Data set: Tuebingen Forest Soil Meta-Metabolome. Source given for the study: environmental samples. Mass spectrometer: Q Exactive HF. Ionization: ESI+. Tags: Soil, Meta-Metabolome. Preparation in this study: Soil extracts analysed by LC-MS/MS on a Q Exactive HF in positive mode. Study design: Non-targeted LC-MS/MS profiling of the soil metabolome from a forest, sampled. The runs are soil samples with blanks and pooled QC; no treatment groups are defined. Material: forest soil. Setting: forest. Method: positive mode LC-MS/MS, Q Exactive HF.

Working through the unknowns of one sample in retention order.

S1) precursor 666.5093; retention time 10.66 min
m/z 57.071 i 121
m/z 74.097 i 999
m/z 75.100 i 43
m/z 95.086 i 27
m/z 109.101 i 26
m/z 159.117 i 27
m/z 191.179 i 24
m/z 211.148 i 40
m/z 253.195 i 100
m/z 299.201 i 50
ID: Formula candidates: C42H68NO5+ (score 0.38, explains 54%). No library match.

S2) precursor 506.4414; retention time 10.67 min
m/z 57.071 i 218 ann C4H9+
m/z 69.071 i 87 ann C5H9+
m/z 71.086 i 93 ann C5H11+
m/z 74.097 i 999
m/z 81.070 i 62 ann C6H9+
m/z 83.086 i 79 ann C6H11+
m/z 89.060 i 407
m/z 95.086 i 69 ann C7H11+
m/z 97.101 i 66 ann C7H13+
m/z 133.086 i 113
ID: Ion formula probably C28H60NO6+.

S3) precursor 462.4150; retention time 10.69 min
m/z 57.071 i 122 ann C4H9+
m/z 74.097 i 999
m/z 89.060 i 137
m/z 95.086 i 38
m/z 97.101 i 39
m/z 107.086 i 30
m/z 111.117 i 33
m/z 133.085 i 37
m/z 142.159 i 49
m/z 303.322 i 55
ID: Ion formula probably C26H56NO5+.

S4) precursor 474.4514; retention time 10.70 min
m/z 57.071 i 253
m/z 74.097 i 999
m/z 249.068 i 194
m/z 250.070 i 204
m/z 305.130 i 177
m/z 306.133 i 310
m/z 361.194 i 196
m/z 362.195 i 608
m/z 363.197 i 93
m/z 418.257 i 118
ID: Ion formula probably C28H60NO4+. Some main peaks are unassigned, so the spectrum may be mixed.

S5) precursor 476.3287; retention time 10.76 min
m/z 57.071 i 174 ann C4H9+
m/z 71.086 i 114 ann C5H11+
m/z 74.097 i 999
m/z 81.071 i 104 ann C6H9+
m/z 89.060 i 93
m/z 95.086 i 101 ann C7H11+
m/z 109.101 i 71 ann C8H13+
m/z 123.117 i 70
m/z 283.265 i 91
m/z 303.324 i 116
ID: Ion formula probably C28H47NO3P+. This ion alone may not settle the call.

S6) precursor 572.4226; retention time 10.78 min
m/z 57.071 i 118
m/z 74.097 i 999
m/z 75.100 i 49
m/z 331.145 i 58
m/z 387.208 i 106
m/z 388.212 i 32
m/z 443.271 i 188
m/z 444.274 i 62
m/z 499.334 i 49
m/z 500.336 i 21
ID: Low-mass fragments fit 74.097 C4H12N+. Formula candidates: C35H59NO3P+ (score 0.22, explains 65%). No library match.

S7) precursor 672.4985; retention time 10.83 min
m/z 57.071 i 112 ann C4H9+
m/z 74.097 i 999 ann C4H12N+
m/z 159.117 i 116
m/z 173.132 i 116
m/z 187.112 i 144 ann C13H15O+
m/z 253.195 i 102 ann C19H25+
m/z 255.210 i 65 ann C19H27+
m/z 299.200 i 59 ann C20H27O2+
m/z 301.216 i 179 ann C20H29O2+
m/z 395.125 i 71
ID: Ion formula probably C44H66NO4+. This ion alone may not settle the call.

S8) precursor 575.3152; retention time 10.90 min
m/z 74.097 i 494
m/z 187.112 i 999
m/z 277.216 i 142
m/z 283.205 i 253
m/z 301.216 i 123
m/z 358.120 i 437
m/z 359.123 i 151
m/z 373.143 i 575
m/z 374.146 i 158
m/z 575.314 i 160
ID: Low-mass fragments fit 74.097 C4H12N+. No confident formula. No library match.

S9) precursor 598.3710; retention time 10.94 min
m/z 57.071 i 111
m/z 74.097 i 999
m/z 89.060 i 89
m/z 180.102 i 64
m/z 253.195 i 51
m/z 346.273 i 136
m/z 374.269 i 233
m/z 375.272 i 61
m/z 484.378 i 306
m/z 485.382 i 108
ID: Low-mass fragments fit 89.060 C4H9O2+, 74.097 C4H12N+. No confident formula. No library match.

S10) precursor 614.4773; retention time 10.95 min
m/z 57.071 i 133 ann C4H9+
m/z 74.097 i 999
m/z 89.060 i 195
m/z 95.086 i 85 ann C7H11+
m/z 159.117 i 84
m/z 173.132 i 595
m/z 183.138 i 144 ann C11H19O2+
m/z 185.132 i 81 ann C14H17+
m/z 253.195 i 136 ann C19H25+
m/z 279.232 i 152 ann C18H31O2+
ID: Ion formula probably C38H64NO5+.

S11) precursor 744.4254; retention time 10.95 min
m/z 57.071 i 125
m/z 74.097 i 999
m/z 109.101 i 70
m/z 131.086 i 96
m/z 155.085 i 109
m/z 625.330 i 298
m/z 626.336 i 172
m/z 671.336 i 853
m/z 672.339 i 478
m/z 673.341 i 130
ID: Low-mass fragments fit 155.085 C12H11+, 109.101 C8H13+, 74.097 C4H12N+. No confident formula. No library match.

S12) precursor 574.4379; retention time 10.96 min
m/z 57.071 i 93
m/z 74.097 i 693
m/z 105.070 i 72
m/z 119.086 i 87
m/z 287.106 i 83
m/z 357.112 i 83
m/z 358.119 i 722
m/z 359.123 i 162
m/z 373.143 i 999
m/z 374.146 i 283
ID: Low-mass fragments fit 119.086 C9H11+, 105.070 C8H9+, 74.097 C4H12N+. No confident formula. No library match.

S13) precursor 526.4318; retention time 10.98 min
m/z 57.071 i 171 ann C4H9+
m/z 74.097 i 797
m/z 89.060 i 999
m/z 95.086 i 69 ann C7H11+
m/z 133.086 i 523
m/z 177.113 i 87
m/z 327.200 i 73
m/z 359.175 i 93
m/z 415.241 i 105
m/z 471.302 i 176
ID: Ion formula probably C27H60NO8+.

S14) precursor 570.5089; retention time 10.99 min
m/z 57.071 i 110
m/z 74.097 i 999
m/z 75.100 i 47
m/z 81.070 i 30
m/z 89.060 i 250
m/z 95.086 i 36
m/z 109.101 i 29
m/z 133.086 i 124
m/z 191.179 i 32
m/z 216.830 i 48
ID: Low-mass fragments fit 89.060 C4H9O2+, 74.097 C4H12N+. Possible markers: 89.060 (polyethylene glycol unit). No confident formula. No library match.

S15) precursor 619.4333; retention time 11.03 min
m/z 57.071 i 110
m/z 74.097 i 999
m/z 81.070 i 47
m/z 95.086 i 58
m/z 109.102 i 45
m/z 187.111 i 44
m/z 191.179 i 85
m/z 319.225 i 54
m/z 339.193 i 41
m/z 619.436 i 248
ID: Low-mass fragments fit 95.086 C7H11+, 74.097 C4H12N+. No confident formula. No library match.

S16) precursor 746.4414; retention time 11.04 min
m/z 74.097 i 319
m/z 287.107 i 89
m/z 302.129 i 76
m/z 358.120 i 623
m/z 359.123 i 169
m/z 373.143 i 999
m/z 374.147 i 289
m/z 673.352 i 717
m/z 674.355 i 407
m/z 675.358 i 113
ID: Low-mass fragments fit 74.097 C4H12N+. Formula candidates: C34H65N3NaO13+ (score 0.20, explains 88%). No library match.

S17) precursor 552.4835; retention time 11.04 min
m/z 57.071 i 170 ann C4H9+
m/z 71.086 i 59 ann C5H11+
m/z 74.097 i 999
m/z 81.070 i 70 ann C6H9+
m/z 89.060 i 192
m/z 95.086 i 87 ann C7H11+
m/z 109.101 i 87 ann C8H13+
m/z 123.117 i 48
m/z 133.086 i 61
m/z 191.179 i 53 ann C14H23+
ID: Composition C30H66NO7+; not identified further. Class: Organooxygen compounds. A better scan would help confirm this.

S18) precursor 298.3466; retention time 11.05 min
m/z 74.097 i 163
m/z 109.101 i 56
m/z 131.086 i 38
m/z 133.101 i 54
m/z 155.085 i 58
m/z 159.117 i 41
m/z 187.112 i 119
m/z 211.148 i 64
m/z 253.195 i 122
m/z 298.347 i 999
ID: Composition C20H44N+; not identified further.

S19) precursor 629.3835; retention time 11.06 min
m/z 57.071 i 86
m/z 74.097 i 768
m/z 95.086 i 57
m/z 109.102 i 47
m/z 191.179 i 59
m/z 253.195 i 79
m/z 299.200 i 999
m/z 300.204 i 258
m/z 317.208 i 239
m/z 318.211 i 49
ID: Ion formula probably C40H53O6+. This ion alone may not settle the call.

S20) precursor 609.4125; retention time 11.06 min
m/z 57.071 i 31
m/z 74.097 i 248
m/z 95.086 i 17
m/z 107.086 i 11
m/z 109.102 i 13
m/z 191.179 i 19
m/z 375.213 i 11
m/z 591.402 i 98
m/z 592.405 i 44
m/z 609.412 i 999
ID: Ion formula probably C36H58NaO6+. This ion alone may not settle the call.

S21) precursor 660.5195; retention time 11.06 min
m/z 57.071 i 120 ann C4H9+
m/z 74.097 i 999 ann C4H12N+
m/z 121.101 i 132
m/z 123.117 i 77
m/z 135.117 i 112
m/z 191.179 i 444 ann C14H23+
m/z 243.210 i 156 ann C18H27+
m/z 271.205 i 130 ann C19H27O+
m/z 289.216 i 229 ann C19H29O2+
m/z 317.211 i 164 ann C20H29O3+
ID: Ion formula probably C40H70NO6+. This ion alone may not settle the call.

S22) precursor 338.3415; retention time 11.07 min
m/z 55.055 i 369 ann C4H7+
m/z 57.071 i 799 ann C4H9+
m/z 69.071 i 955 ann C5H9+
m/z 71.086 i 558 ann C5H11+
m/z 81.070 i 490 ann C6H9+
m/z 83.086 i 999 ann C6H11+
m/z 95.086 i 481 ann C7H11+
m/z 97.102 i 795 ann C7H13+
m/z 111.117 i 341 ann C8H15+
m/z 135.117 i 311
ID: Ion C22H44NO+, likely [M+H]+ of C22H43NO; structure open. Class: Fatty Acyls.

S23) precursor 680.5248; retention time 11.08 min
m/z 57.071 i 115 ann C4H9+
m/z 74.097 i 999
m/z 75.100 i 44
m/z 109.101 i 20
m/z 191.180 i 31
m/z 211.148 i 22
m/z 253.195 i 116 ann C19H25+
m/z 254.198 i 24
m/z 303.231 i 42
m/z 313.216 i 23
ID: Ion formula probably C43H70NO5+.

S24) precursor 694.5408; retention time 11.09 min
m/z 57.071 i 121 ann C4H9+
m/z 74.097 i 999 ann C4H12N+
m/z 75.100 i 47
m/z 95.086 i 24
m/z 109.101 i 22
m/z 173.132 i 22
m/z 191.179 i 41 ann C14H23+
m/z 380.102 i 21
m/z 395.125 i 103
m/z 396.130 i 21
ID: Ion formula probably C44H72NO5+.

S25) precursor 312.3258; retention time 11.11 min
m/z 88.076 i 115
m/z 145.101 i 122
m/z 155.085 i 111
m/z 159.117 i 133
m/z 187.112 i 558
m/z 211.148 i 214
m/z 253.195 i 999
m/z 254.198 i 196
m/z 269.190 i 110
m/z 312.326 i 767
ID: Composition C20H42NO+; not identified further. A better scan would help confirm this. Some main peaks are unassigned, so the spectrum may be mixed.

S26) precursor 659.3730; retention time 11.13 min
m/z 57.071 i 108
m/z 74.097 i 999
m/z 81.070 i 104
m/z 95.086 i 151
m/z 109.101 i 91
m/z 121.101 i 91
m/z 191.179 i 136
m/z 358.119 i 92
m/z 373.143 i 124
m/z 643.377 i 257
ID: Low-mass fragments fit 109.101 C8H13+, 95.086 C7H11+, 81.070 C6H9+, 74.097 C4H12N+. No confident formula. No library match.

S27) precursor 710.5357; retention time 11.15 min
m/z 57.071 i 119 ann C4H9+
m/z 74.097 i 999
m/z 75.100 i 42
m/z 95.086 i 30
m/z 109.102 i 29
m/z 191.180 i 117 ann C14H23+
m/z 271.206 i 67 ann C19H27O+
m/z 297.185 i 29
m/z 299.200 i 42
m/z 303.232 i 33
ID: Ion formula probably C44H72NO6+.

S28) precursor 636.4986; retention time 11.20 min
m/z 57.071 i 116 ann C4H9+
m/z 74.097 i 999
m/z 75.100 i 46
m/z 95.086 i 31
m/z 145.101 i 28
m/z 191.179 i 44 ann C14H23+
m/z 283.205 i 189 ann C20H27O+
m/z 284.208 i 40
m/z 297.184 i 62 ann C20H25O2+
m/z 299.201 i 51 ann C20H27O2+
ID: Ion formula probably C41H66NO4+.

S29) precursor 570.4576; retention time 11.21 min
m/z 57.071 i 136 ann C4H9+
m/z 74.097 i 999
m/z 81.070 i 84 ann C6H9+
m/z 89.060 i 855 ann C4H9O2+
m/z 95.086 i 118 ann C7H11+
m/z 109.101 i 80 ann C8H13+
m/z 133.086 i 383
m/z 177.112 i 94 ann C8H17O4+
m/z 191.179 i 141 ann C14H23+
m/z 271.206 i 108 ann C19H27O+
ID: Ion formula probably C29H64NO9+. Class: Organooxygen compounds. A better scan would help confirm this.

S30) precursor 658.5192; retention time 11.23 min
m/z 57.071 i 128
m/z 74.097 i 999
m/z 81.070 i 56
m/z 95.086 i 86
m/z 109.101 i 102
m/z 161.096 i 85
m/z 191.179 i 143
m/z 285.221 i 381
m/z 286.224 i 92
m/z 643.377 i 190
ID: Low-mass fragments fit 161.096 C11H13O+, 109.101 C8H13+, 95.086 C7H11+, 81.070 C6H9+, 74.097 C4H12N+. No confident formula. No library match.

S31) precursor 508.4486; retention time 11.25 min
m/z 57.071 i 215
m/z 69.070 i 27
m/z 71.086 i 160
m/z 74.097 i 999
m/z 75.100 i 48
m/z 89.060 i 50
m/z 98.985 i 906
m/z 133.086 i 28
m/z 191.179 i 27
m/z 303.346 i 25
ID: Formula candidates: C28H63NO4P+ (score 0.76, explains 76%). If C28H63NO4P+: peaks explained: 98.985 H4O4P+, 74.097 C4H12N+, 71.086 C5H11+, 57.071 C4H9+. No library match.

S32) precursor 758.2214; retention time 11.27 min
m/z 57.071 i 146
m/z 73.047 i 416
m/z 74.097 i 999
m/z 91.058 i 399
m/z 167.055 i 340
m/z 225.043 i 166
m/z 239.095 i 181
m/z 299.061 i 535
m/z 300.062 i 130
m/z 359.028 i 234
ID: Reads as siloxane background ion.

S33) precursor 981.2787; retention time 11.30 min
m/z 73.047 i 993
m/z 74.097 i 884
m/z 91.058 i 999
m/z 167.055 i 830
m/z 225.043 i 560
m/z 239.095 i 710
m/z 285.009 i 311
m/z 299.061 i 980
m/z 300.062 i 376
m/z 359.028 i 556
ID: Low-mass fragments fit 74.097 C4H12N+. No confident formula. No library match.

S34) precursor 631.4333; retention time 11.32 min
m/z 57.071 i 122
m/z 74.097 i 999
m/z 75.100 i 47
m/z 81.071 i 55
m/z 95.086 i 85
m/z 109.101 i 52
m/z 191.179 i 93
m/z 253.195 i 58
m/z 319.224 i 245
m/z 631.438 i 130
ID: Composition C34H64O8P+; not identified further. A better scan would help confirm this. Some main peaks are unassigned, so the spectrum may be mixed.
